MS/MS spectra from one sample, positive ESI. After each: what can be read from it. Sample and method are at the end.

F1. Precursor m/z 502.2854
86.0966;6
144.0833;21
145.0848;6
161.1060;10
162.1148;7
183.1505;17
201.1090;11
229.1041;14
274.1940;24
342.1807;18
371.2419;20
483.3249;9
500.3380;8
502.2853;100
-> Ion formula probably C26H40N5O3S+. This scan alone may not settle the call. Observed at 267 s.
Assigned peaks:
  502.2853 C26H40N5O3S+ precursor
  201.1090 C9H17N2OS+
  183.1505 C10H19N2O+
  162.1148 C7H16NO3+
  86.0966 C5H12N+

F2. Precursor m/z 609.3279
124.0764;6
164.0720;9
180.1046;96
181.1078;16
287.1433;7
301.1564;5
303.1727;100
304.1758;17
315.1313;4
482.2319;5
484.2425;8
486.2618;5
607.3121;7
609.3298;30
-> C33H45N4O7+; most likely C33H44N4O7 as [M+H]+. No structure assigned. Observed at 275 s.
Chance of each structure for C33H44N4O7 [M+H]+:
  CCC1=C(C)C(Cc2[nH]c(Cc3[nH]c(CC4NC(=O)C(C)=C4CCO)c(C)c3CCC(=O)O)c(CCC(=O)O)c2C)NC1=O (30%)
  CC=C1C(=O)NC(Cc2[nH]c(Cc3[nH]c(=CC4NC(=O)C(C)C4CC)c(=CO)c3CCC(=O)O)c(CCC(=O)O)c2C)C1C (4%)
  CCC1C(=O)NC(Cc2[nH]c(Cc3[nH]c(C=C4NC(=O)C(C)C4CC)c(C)c3CCC(=O)O)c(CCC(=O)O)c2C)C1=CO (4%)
  not listed (62%)
Assigned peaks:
  609.3298 C33H45N4O7+ precursor
  484.2425 C26H34N3O6+ (loss of C7H11NO)
  303.1727 C17H23N2O3+
  180.1046 C10H14NO2+
  164.0720 C9H10NO2+
  124.0764 C7H10NO+

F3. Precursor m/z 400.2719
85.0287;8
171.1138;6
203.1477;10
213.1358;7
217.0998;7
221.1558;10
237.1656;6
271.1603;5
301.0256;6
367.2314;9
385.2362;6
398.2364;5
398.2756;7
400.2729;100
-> Ion formula probably C21H38NO6+. This scan alone may not settle the call. Observed at 277 s.

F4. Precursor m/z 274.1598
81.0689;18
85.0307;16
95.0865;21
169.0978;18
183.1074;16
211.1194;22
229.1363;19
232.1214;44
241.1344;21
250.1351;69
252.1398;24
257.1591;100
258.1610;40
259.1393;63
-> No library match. No confident formula. Fragments with one fitting formula: 85.0307 C4H5O2+. Observed at 297 s.

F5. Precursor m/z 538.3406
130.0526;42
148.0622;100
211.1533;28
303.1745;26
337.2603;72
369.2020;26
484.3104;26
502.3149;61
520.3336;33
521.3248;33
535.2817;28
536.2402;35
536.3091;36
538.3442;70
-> Ion formula probably C29H48NO8+. Likely class: Steroids and steroid derivatives. Observed at 271 s.
Assigned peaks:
  538.3442 C29H48NO8+ precursor
  520.3336 C29H46NO7+ (loss of H2O)
  502.3149 C29H44NO6+ (loss of 2 H2O)
  484.3104 C29H42NO5+ (loss of 3 H2O)
  337.2603 C17H37O6+
  148.0622 C5H10NO4+
  130.0526 C5H8NO3+

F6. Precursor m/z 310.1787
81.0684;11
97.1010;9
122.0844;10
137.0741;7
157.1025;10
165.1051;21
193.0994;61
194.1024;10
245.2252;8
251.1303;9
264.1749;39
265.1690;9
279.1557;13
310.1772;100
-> Ion formula probably C15H24N3O4+. This scan alone may not settle the call. Observed at 307 s.
Assigned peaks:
  310.1772 C15H24N3O4+ precursor
  264.1749 C14H22N3O2+ (loss of CH2O2)
  251.1303 C14H19O4+ (loss of CH5N3)
  193.0994 C10H13N2O2+ (loss of C5H11NO2)
  165.1051 C9H13N2O+ (loss of C6H11NO3)
  157.1025 C12H13+ (loss of C3H11N3O4)
  97.1010 C7H13+

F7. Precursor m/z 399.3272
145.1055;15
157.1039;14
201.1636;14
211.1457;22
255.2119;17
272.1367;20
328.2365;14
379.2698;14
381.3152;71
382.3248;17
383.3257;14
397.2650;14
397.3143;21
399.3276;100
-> Ion formula probably C27H43O2+. Observed at 302 s.

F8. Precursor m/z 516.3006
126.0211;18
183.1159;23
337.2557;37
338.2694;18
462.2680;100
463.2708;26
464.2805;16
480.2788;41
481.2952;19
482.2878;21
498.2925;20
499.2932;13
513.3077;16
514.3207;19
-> Tentatively Taurocholic acid, CC(CCC(=O)NCCS(=O)(=O)O)C1CCC2C3C(O)CC4CC(O)CCC4(C)C3CC(O)C12C or a related isomer (C26H45NO7S, [M+H]+). Observed at 278 s.
Assigned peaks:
  498.2925 C26H44NO6S+ (loss of H2O)
  480.2788 C26H42NO5S+ (loss of 2 H2O)
  462.2680 C26H40NO4S+ (loss of 3 H2O)
  338.2694 C20H36NO3+ (loss of C6H10O4S)

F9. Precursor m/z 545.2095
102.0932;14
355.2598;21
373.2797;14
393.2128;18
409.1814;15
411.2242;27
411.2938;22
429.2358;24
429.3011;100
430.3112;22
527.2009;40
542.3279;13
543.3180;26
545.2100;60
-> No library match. No confident formula. Precursor loses H2O to 527.2009. Observed at 289 s.

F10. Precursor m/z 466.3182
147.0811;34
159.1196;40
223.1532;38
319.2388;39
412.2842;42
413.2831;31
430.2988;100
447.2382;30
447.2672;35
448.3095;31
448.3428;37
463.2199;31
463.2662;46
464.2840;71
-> Ion formula probably C26H44NO6+. Observed at 276 s.
Chance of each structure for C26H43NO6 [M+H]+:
  glycocholic acid, CC(CCC(=O)NCC(=O)O)C1CCC2C3C(O)CC4CC(O)CCC4(C)C3CC(O)C12C (7%)
  CC(CCC(=O)NCC(=O)O)C1CCC2C3(O)CCC4CC(O)CCC4(C)C3CC(O)C12C (6%)
  glycohyocholic acid, CC(CCC(=O)NCC(=O)O)C1CCC2C3C(O)C(O)C4CC(O)CCC4(C)C3CCC12C (5%)
  CC(CCC(=O)NCC(=O)O)C1CCC2C3CC(O)C4CC(O)CCC4(C)C3CC(O)C12C (4%)
  not listed (78%)
Assigned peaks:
  448.3095 C26H42NO5+ (loss of H2O)
  430.2988 C26H40NO4+ (loss of 2 H2O)
  223.1532 C10H23O5+
  159.1196 C12H15+
  147.0811 C10H11O+

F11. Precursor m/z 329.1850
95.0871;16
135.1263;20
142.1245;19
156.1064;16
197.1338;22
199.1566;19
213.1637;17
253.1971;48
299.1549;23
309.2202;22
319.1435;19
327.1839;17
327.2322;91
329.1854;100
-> Ion formula probably C17H26N2NaO3+. Another ion of the same compound would help confirm this. Some main peaks are unassigned, so the spectrum may be mixed. Observed at 267 s.

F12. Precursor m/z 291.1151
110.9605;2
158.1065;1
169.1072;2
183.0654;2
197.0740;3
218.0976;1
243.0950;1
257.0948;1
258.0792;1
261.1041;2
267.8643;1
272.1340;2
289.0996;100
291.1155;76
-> Ion formula probably C18H15N2O2+. Observed at 284 s.

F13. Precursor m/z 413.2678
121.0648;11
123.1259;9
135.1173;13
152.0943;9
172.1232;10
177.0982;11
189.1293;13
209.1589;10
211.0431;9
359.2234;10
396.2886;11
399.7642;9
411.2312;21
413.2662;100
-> Ion formula probably C24H38NaO4+. This scan alone may not settle the call. Observed at 288 s.

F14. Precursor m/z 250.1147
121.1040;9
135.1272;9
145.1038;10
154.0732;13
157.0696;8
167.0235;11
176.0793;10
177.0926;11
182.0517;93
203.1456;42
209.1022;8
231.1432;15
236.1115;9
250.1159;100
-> Ion formula probably C11H16N5S+. This scan alone may not settle the call. Observed at 273 s.

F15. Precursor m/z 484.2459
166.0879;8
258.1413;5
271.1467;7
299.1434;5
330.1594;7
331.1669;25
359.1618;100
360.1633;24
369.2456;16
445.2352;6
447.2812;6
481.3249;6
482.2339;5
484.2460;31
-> C26H34N3O6+; most likely C26H33N3O6 as [M+H]+. No structure assigned. Likely class: Tetrapyrroles and derivatives. This scan alone may not settle the call. Observed at 273 s.
Assigned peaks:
  484.2460 C26H34N3O6+ precursor
  445.2352 C24H33N2O6+ (loss of C2HN)
  369.2456 C24H33O3+ (loss of C2HN3O3)
  359.1618 C19H23N2O5+ (loss of C7H11NO)
  331.1669 C18H23N2O4+ (loss of C8H11NO2)
  299.1434 C17H19N2O3+ (loss of C9H15NO3)
  271.1467 C16H19N2O2+
  166.0879 C9H12NO2+

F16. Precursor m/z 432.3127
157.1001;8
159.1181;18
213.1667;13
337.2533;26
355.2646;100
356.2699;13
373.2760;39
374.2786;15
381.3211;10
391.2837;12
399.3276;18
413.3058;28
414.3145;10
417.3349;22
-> Ion formula probably C26H42NO4+. This scan alone may not settle the call. Observed at 299 s.
Assigned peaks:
  391.2837 C24H39O4+ (loss of C2H3N)
  373.2760 C24H37O3+ (loss of C2H5NO)
  355.2646 C24H35O2+ (loss of C2H7NO2)
  337.2533 C24H33O+ (loss of C2H9NO3)
  213.1667 C16H21+
  159.1181 C12H15+

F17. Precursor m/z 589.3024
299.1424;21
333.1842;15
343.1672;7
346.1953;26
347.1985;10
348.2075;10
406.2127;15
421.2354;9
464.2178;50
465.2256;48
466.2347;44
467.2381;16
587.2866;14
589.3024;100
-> C33H41N4O6+; most likely C33H40N4O6 as [M+H]+. No structure assigned. Observed at 293 s.
Chance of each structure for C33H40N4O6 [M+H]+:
  CC=C1C(=CC2=NC(=Cc3[nH]c(CC4NC(=O)C(CC)=C4C)c(C)c3CCC(=O)O)C(CCC(=O)O)=C2C)NC(=O)C1C (in silico) (13%)
  not listed (87%)
Assigned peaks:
  589.3024 C33H41N4O6+ precursor
  466.2347 C26H32N3O5+ (loss of C7H9NO)
  464.2178 C26H30N3O5+ (loss of C7H11NO)
  348.2075 C22H26N3O+
  346.1953 C22H24N3O+

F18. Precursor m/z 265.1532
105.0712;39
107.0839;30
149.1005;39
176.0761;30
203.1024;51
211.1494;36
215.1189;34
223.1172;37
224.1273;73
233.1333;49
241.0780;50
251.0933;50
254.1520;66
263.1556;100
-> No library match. No confident formula. Observed at 297 s.

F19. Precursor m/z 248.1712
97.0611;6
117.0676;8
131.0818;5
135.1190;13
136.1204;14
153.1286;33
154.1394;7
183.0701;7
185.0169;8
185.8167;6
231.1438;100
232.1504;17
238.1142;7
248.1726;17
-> Ion formula probably C12H26NO2S+. This scan alone may not settle the call. Observed at 269 s.
Assigned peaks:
  248.1726 C12H26NO2S+ precursor
  231.1438 C12H23O2S+ (loss of NH3)
  153.1286 C10H17O+ (loss of C2H9NOS)
  135.1190 C10H15+ (loss of C2H11NO2S)

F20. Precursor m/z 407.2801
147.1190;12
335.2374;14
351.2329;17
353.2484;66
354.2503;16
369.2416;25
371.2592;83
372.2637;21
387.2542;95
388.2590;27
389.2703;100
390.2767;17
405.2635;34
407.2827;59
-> C24H39O5+; most likely C24H38O5 as [M+H]+. No structure assigned. Observed at 292 s.
Assigned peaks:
  407.2827 C24H39O5+ precursor
  389.2703 C24H37O4+ (loss of H2O)
  371.2592 C24H35O3+ (loss of 2 H2O)
  353.2484 C24H33O2+ (loss of 3 H2O)
  335.2374 C24H31O+ (loss of H8O4)
  147.1190 C11H15+

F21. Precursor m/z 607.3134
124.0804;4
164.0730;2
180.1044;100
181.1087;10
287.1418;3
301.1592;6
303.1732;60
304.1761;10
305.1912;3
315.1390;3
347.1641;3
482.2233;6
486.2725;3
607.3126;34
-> C33H43N4O7+; most likely C33H42N4O7 as [M+H]+. No structure assigned. Observed at 278 s.
Assigned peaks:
  607.3126 C33H43N4O7+ precursor
  482.2233 C27H32NO7+ (loss of C6H11N3)
  180.1044 C10H14NO2+

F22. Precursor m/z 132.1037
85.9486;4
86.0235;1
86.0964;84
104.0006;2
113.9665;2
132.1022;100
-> C6H14NO2+; most likely C6H13NO2 as [M+H]+. No structure assigned. Observed at 275 s.
Chance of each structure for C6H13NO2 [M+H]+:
  Isoleucine, CCC(C)C(N)C(=O)O (28%)
  Leucine, CC(C)CC(N)C(=O)O (4%)
  not listed (68%)
Assigned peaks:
  132.1022 C6H14NO2+ precursor
  86.0964 C5H12N+ (loss of CH2O2)

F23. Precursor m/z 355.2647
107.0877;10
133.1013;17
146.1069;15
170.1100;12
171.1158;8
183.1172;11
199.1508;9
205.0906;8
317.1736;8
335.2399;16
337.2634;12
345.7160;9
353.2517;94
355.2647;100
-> Composition C24H35O2+; not identified further. This scan alone may not settle the call. Observed at 271 s.

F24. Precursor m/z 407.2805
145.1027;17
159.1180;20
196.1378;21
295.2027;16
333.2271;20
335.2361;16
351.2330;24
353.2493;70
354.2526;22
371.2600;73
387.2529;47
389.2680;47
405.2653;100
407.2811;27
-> Composition C24H39O5+; not identified further. Observed at 268 s.

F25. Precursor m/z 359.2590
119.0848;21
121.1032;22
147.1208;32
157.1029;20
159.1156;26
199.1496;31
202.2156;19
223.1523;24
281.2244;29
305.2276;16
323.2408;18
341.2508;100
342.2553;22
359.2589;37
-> Composition C23H35O3+; not identified further. Observed at 281 s.

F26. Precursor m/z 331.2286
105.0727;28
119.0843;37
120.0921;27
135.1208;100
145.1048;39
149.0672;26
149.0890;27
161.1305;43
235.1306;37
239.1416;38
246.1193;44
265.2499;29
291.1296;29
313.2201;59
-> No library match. No confident formula. Precursor loses H2O to 313.2201. Observed at 279 s.

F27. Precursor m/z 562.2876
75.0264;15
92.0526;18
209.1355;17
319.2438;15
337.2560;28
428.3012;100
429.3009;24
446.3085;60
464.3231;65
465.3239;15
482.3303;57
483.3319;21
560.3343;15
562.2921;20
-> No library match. Candidate ion formulas, none certain: C30H44NO7S+ 0.10. Observed at 302 s.

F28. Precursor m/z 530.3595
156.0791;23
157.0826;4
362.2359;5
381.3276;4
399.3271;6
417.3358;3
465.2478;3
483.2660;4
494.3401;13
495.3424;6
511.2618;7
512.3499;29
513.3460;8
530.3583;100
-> Tentatively His-CDCA, CC(CCC(=O)NC(Cc1cnc[nH]1)C(=O)O)C1CCC2C3C(O)CC4CC(O)CCC4(C)C3CCC12C or a related isomer (C30H47N3O5, [M+H]+). Likely class: Steroids and steroid derivatives. Observed at 301 s.
Chance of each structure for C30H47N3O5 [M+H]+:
  His-CDCA, CC(CCC(=O)NC(Cc1cnc[nH]1)C(=O)O)C1CCC2C3C(O)CC4CC(O)CCC4(C)C3CCC12C (20%)
  His-DCA, CC(CCC(=O)NC(Cc1cnc[nH]1)C(=O)O)C1CCC2C3CCC4CC(O)CCC4(C)C3CC(O)C12C (6%)
  not listed (74%)
Assigned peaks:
  530.3583 C30H48N3O5+ precursor
  512.3499 C30H46N3O4+ (loss of H2O)
  494.3401 C30H44N3O3+ (loss of 2 H2O)
  381.3276 C26H41N2+ (loss of C4H7NO5)
  362.2359 C21H32NO4+ (loss of C9H16N2O)

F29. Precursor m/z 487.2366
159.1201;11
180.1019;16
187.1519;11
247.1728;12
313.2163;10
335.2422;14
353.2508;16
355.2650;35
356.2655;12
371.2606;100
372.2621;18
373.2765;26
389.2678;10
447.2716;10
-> Ion formula probably C24H39O8S+. Observed at 283 s.
Chance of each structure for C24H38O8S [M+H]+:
  CC(CCC(=O)O)C1CCC2C3C(OS(=O)(=O)O)CC4CC(=O)CCC4(C)C3CC(O)C12C (24%)
  not listed (76%)
Assigned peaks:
  389.2678 C24H37O4+ (loss of H2O4S)
  371.2606 C21H39O3S+ (loss of C3O5)
  355.2650 C21H39O2S+ (loss of C3O6)
  353.2508 C21H37O2S+ (loss of C3H2O6)
  313.2163 C21H29O2+ (loss of C3H10O6S)
  187.1519 C11H23S+
  159.1201 C9H19S+

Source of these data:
Sample origin: Mus musculus
MS platform: maXis
Extract: ethanol-water (9:1)
Time: 11 months
Strain: C57Bl/6
Antibiotics: none
Material: feces
Treatment: high-fat diet
Method: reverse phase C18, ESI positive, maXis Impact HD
Health: NASH, HCC, CD8KO
Genotype: Cd8a knockout
Data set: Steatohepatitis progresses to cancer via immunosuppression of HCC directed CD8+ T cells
